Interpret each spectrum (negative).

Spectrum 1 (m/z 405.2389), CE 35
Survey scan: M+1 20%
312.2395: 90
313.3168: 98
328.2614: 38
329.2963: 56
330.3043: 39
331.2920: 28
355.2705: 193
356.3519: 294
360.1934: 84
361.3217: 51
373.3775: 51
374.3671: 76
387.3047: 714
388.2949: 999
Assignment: Ion formula C22H33N2O5-; adduct and structure open. A better scan would help confirm this. Much of the strong signal is not assigned to this ion. Elutes at 4612 s.

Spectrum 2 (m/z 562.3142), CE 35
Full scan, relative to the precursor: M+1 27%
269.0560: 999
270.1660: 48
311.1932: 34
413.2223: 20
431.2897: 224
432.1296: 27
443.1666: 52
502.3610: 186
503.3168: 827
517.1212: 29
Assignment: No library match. Ranked ion formulas (unconfirmed): C30H48N3O3S2- 0.11. Elutes at 4613 s.

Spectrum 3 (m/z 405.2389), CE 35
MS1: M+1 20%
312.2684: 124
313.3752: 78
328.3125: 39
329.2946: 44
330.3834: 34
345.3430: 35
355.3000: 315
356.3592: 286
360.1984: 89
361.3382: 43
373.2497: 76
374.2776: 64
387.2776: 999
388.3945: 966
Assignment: Ion formula C22H33N2O5-; adduct and structure open. A better scan would help confirm this. Much of the strong signal is not assigned to this ion. Elutes at 4615 s.

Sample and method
Listed for the study as a whole: Petroselinum crispum, blank sample
Instrument: LTQ-FT (Thermo Fisher Scientific)
Sample: cultivar: Paramount; tissue: root; treatment: cultivation shelf grown, 34S labeled
Project: LC-MS analysis of parsley
Accession: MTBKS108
